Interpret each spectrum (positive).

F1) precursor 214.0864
168.081;100[C12H10N+ (CH2O2 lost)] 154.065;53[C11H8N+ (C2H4O2 lost)] 169.076;37 84.960;35 214.086;30[C13H12NO2+ precursor] 86.096;13 176.938;11 72.081;11 196.075;9[C13H10NO+ (H2O lost)] 169.089;9 158.928;7 170.097;7[C12H12N+ (CO2 lost)] 194.949;6 67.951;5
ID: Ion C13H12NO2+, likely [M+H]+ of C13H11NO2; structure open. Confidence 0.72. RT 116 s.

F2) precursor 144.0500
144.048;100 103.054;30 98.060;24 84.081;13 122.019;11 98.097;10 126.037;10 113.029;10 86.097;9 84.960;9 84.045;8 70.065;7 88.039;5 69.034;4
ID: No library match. No confident formula. By mass alone: 84.045 C4H6NO+, 70.065 C4H8N+, 69.034 C4H5O+. Possible markers: 84.045 (glutamate or glutamine fragment), 70.065 (proline immonium). RT 29 s.

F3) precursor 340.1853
340.184;100[C14H27N3NaO5+ precursor] 227.100;28[C8H16N2NaO4+ (C6H11NO lost)] 84.081;10[C5H10N+] 283.841;8 319.258;7
ID: Ion formula probably C14H27N3NaO5+. This scan alone may not settle the call. Confidence 0.63. RT 126 s.

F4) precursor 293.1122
293.113;100[C14H17N2O5+ precursor] 84.081;73[C5H10N+] 247.108;28[C13H15N2O3+ (CH2O2 lost)] 130.086;19[C6H12NO2+ (C8H5NO3 lost)] 70.066;9[C4H8N+] 130.066;9[C9H8N+ (C5H9NO5 lost)] 87.044;9[C4H7O2+] 201.103;8[C12H13N2O+ (C2H4O4 lost)] 275.139;7 110.072;7 86.096;7[C5H12N+] 114.066;6 84.044;6[C4H6NO+] 158.061;5[C10H8NO+ (C4H9NO4 lost)]
ID: Ion C14H17N2O5+, likely [M+H]+ of C14H16N2O5; structure open. Confidence 0.73. RT 33 s.

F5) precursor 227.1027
72.045;100[C3H6NO+ (C7H9NO3 lost)] 100.039;92[C4H6NO2+ (C6H9NO2 lost)] 128.071;33[C6H10NO2+ (C4H5NO2 lost)] 86.097;33[C5H12N+ (C5H3NO4 lost)] 110.060;9[C6H8NO+ (C4H7NO3 lost)] 111.044;8[C6H7O2+ (C4H8N2O2 lost)] 84.081;7[C5H10N+ (C5H5NO4 lost)] 199.109;6 227.105;6[C10H15N2O4+ precursor] 112.015;6
ID: Ion formula probably C10H15N2O4+. This ion alone may not settle the call. Confidence 0.87. RT 123 s.

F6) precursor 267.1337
74.060;100[C3H8NO+ (C10H11NO3 lost)] 166.087;70[C9H12NO2+ (C4H7NO2 lost)] 250.143;64 120.081;47[C8H10N+ (C5H9NO4 lost)] 72.081;44[C4H10N+ (C9H9NO4 lost)] 267.133;35[C13H19N2O4+ precursor] 137.060;34[C8H9O2+ (C5H10N2O2 lost)] 179.070;7[C10H11O3+ (C3H8N2O lost)] 138.875;5 63.022;5[C5H3+] 54.083;5
ID: Likely H-Thr-Phe-OH, CC(O)C(N)C(=O)NC(Cc1ccccc1)C(=O)O or a close isomer (C13H18N2O4, [M+H]+). Class: Carboxylic acids and derivatives. Confidence 0.81. RT 56 s.
Possible structures for C13H18N2O4 [M+H]+ (probability): H-Thr-Phe-OH, CC(O)C(N)C(=O)NC(Cc1ccccc1)C(=O)O: 81%; something else: 19%

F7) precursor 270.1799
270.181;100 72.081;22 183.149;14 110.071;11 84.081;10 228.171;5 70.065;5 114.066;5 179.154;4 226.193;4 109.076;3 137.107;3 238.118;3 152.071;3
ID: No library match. Formula candidates: C13H24N3O3+, score 0.44. Mass differences fit C2H2O to 228.171. By mass alone: 152.071 C8H10NO2+, 137.107 C8H13N2+, 114.066 C4H8N3O+, 110.071 C5H8N3+, 109.076 C6H9N2+, 84.081 C5H10N+, 72.081 C4H10N+, 70.065 C4H8N+. Possible markers: 110.071 (histidine immonium), 84.081 (lysine or pipecolate immonium), 70.065 (proline immonium). RT 34 s.

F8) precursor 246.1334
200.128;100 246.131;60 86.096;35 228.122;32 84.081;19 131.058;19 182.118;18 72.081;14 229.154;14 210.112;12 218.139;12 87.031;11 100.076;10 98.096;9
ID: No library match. No confident formula. Mass differences fit 2 H2O to 210.112, CH2O2 to 200.128, CH2O2 + H2O to 182.118, C6H10O5 to 84.081. By mass alone: 100.076 C5H10NO+, 98.096 C6H12N+, 86.096 C5H12N+, 84.081 C5H10N+, 72.081 C4H10N+. Possible markers: 86.096 (leucine or isoleucine immonium), 84.081 (lysine or pipecolate immonium). RT 21 s.

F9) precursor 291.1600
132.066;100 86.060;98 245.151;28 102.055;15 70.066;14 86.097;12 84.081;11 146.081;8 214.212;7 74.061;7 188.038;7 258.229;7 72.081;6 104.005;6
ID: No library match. No confident formula. By mass alone: 102.055 C4H8NO2+, 86.097 C5H12N+, 86.060 C4H8NO+, 84.081 C5H10N+, 74.061 C3H8NO+, 72.081 C4H10N+, 70.066 C4H8N+. RT 41 s.

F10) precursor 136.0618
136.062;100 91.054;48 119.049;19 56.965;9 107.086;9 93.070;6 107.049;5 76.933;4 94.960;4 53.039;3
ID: Ion formula C5H6N5+; adduct and structure open. RT 120 s.

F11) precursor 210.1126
210.112;100[C11H16NO3+ precursor] 124.076;61[C7H10NO+ (C4H6O2 lost)] 87.044;39[C4H7O2+ (C7H9NO lost)] 110.060;16[C6H8NO+ (C5H8O2 lost)] 182.081;7[C9H12NO3+ (C2H4 lost)] 84.081;7[C5H10N+ (C6H6O3 lost)] 164.070;6[C9H10NO2+ (C2H6O lost)] 200.105;5 186.966;4 181.171;4 119.050;4 100.940;4 104.857;4
ID: Ion C11H16NO3+, likely [M+H]+ of C11H15NO3; structure open. Confidence 0.83. RT 42 s.

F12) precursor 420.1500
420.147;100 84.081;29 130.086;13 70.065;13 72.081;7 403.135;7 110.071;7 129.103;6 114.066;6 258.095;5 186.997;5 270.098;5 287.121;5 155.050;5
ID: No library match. No confident formula. By mass alone: 130.086 C6H12NO2+, 129.103 C6H13N2O+, 114.066 C4H8N3O+, 110.071 C5H8N3+, 84.081 C5H10N+, 72.081 C4H10N+, 70.065 C4H8N+. Possible markers: 110.071 (histidine immonium), 84.081 (lysine or pipecolate immonium), 70.065 (proline immonium). RT 20 s.

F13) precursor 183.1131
183.113;100[C9H15N2O2+ precursor] 165.102;85[C9H13N2O+ (H2O lost)] 123.092;45[C7H11N2+ (C2H4O2 lost)] 135.092;19[C8H11N2+ (CH4O2 lost)] 139.087;18[C7H11N2O+ (C2H4O lost)] 147.092;16[C9H11N2+ (2 H2O lost)] 111.055;12[C5H7N2O+ (C4H8O lost)] 123.044;6[C7H7O2+ (C2H8N2 lost)] 109.076;6[C6H9N2+ (C3H6O2 lost)] 136.076;6[C8H10NO+ (CH5NO lost)] 70.066;5[C4H8N+ (C5H7NO2 lost)] 84.081;3[C5H10N+ (C4H5NO2 lost)] 121.076;3[C7H9N2+ (C2H6O2 lost)] 120.081;3
ID: Ion C9H15N2O2+, likely [M+H]+ of C9H14N2O2; structure open. Confidence 0.79. RT 46 s.

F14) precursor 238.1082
238.106;100[C12H16NO4+ precursor] 192.102;71[C11H14NO2+ (CH2O2 lost)] 72.081;69[C4H10N+ (C8H6O4 lost)] 220.133;62 132.081;52[C9H10N+ (C3H6O4 lost)] 178.087;50[C10H12NO2+ (C2H4O2 lost)] 107.049;42[C7H7O+ (C5H9NO3 lost)] 194.081;36[C10H12NO3+ (C2H4O lost)] 87.044;34[C4H7O2+ (C8H9NO2 lost)] 84.081;29[C5H10N+ (C7H6O4 lost)] 152.071;24[C8H10NO2+ (C4H6O2 lost)] 222.076;23[C11H12NO4+ (CH4 lost)] 149.060;23[C9H9O2+ (C3H7NO2 lost)] 120.081;22[C8H10N+ (C4H6O4 lost)]
ID: Ion C12H16NO4+, likely [M+H]+ of C12H15NO4; structure open. Class: Carboxylic acids and derivatives. Confidence 0.83. RT 35 s.

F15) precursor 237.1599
237.161;100[C13H21N2O2+ precursor] 219.149;31[C13H19N2O+ (H2O lost)] 84.081;27[C5H10N+ (C8H11NO2 lost)] 121.065;7[C8H9O+ (C5H12N2O lost)] 126.168;7 79.055;6[C6H7+ (C7H14N2O2 lost)] 53.943;5 59.086;5[C4H11+ (C9H10N2O2 lost)] 65.924;5 99.916;5
ID: Ion formula probably C13H21N2O2+. Confidence 0.83. RT 128 s.

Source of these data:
Source: Mus musculus
Instrument: Q Exactive
Treatment: vehicle (borate-buffered saline)
Time: day -1
Latitude and longitude as deposited: 40.10 N, 107.25 W
Material: feces
Social defeat: SHC
Strain: C57BL/6N
Method: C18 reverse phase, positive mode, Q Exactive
Setting: normal light:dark cycle
Dataset: ONR Primary - Stool
